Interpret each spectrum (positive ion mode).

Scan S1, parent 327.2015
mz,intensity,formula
89.0595,100,C4H9O2+
93.8864,6,
113.0067,5,
116.0707,10,
120.0800,6,
128.0673,6,
133.0858,85,C6H13O3+
133.1604,5,
135.0211,6,
140.1177,7,
170.0608,5,
177.1117,41,C8H17O4+
195.1235,9,
200.0170,6,
206.9873,5,
210.0508,5,
221.1367,11,
229.0786,12,
229.1608,6,
239.1244,13,
239.1530,7,
257.0756,6,
283.1779,9,
301.1764,6,
309.1906,11,C14H29O7+
318.1619,6,
325.1776,12,
327.2007,86,C14H31O8+ precursor
Result: [M+H]+ of C14H30O8; best candidate, uncertain: heptaethylene glycol, OCCOCCOCCOCCOCCOCCOCCO. This scan alone may not settle the call. RT 2.1 min.
Candidates for C14H30O8 [M+H]+, with the chance of each: heptaethylene glycol, OCCOCCOCCOCCOCCOCCOCCO: 0.54 | CCOC(O)COCCOCCOCCOCCOCCO: 0.04 | something else: 0.42

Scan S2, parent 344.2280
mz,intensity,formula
89.0608,37,
105.0330,13,C7H5O+
133.0864,20,C6H13O3+ from *CCOCCOCCO
140.0462,3,
163.0468,3,
163.0748,66,C10H11O2+
164.0804,14,
177.1143,8,
185.0676,4,
195.1480,3,
201.1219,7,
208.0910,3,
215.0721,4,
221.1126,3,
221.1407,9,
229.1117,4,
233.1181,3,
245.1180,3,
256.0877,3,
276.0772,3,
282.0998,4,
287.0862,3,
290.0136,3,
309.0514,3,
313.1051,3,
324.1837,3,
327.2017,100,C14H31O8+
328.2131,7,
Result: [M+NH4]+ of C14H30O8, probably heptaethylene glycol, OCCOCCOCCOCCOCCOCCOCCO. Class: Organooxygen compounds. RT 2.1 min.
Candidates for C14H30O8 [M+NH4]+, with the chance of each: heptaethylene glycol, OCCOCCOCCOCCOCCOCCOCCO: 0.89 | something else: 0.11

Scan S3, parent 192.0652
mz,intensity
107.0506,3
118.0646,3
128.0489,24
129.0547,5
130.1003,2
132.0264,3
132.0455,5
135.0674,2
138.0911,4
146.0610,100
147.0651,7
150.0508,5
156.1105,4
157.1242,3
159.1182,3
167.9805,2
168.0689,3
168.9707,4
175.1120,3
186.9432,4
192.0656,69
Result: The ion is C10H10NO3+. This scan alone may not settle the call. RT 2.1 min.

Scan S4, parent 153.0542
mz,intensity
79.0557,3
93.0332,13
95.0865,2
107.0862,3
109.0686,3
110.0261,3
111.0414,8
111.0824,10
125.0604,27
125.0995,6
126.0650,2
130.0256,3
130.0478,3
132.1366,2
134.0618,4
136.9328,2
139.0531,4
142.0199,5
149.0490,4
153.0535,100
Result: Likely formula C8H8O3 ([M+H]+, ion C8H9O3+). RT 2.2 min.

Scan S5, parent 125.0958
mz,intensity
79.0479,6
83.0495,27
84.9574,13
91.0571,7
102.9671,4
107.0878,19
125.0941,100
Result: Precursor loses C3H6 to 83.0495. Fragments with one fitting formula: 83.0495 C5H7O+. RT 2.2 min.

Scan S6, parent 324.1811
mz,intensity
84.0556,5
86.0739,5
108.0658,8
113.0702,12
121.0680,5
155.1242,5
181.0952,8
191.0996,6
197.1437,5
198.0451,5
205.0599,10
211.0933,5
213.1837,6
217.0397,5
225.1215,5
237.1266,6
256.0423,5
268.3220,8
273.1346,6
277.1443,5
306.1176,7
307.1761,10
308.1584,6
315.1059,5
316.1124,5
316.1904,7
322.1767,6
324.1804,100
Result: Best ion formula, uncertain: C17H26NO5+. This scan alone may not settle the call. RT 2.3 min.

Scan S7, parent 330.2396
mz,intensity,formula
86.0945,40,
102.0922,5,
105.0339,12,C7H5O+
117.0733,4,
119.0492,4,
124.0428,4,
130.1110,4,
149.0602,100,C9H9O2+
150.0724,8,
182.1166,4,C10H16NO2+
185.1645,24,C10H21N2O+
196.0975,4,
197.0135,5,
213.1578,26,
215.0290,4,
231.1730,7,
236.0161,4,
237.1023,4,
259.1320,4,
267.1044,5,
269.0714,5,
271.1393,4,
276.1957,5,
308.0841,4,
314.1685,7,
315.1195,8,
328.1377,4,
328.1756,4,
Result: Likely formula C16H31N3O4 ([M+H]+, ion C16H32N3O4+). This scan alone may not settle the call. RT 2.3 min.

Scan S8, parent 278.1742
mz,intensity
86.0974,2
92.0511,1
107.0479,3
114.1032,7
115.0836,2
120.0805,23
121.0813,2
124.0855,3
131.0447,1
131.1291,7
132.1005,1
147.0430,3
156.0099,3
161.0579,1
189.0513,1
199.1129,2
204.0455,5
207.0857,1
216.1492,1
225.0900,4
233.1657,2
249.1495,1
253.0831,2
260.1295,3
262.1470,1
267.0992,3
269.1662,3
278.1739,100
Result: Best ion formula, uncertain: C16H24NO3+. This scan alone may not settle the call. RT 2.3 min.

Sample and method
Organism: Homo sapiens
MS platform: maXis
Study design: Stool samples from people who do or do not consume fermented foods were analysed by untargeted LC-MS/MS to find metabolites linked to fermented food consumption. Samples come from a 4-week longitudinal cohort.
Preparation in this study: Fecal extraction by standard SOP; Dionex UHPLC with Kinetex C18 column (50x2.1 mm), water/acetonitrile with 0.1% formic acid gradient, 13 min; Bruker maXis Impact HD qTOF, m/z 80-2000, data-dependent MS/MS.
Run details: material: feces
Dataset: Danone fermentation study
Accession: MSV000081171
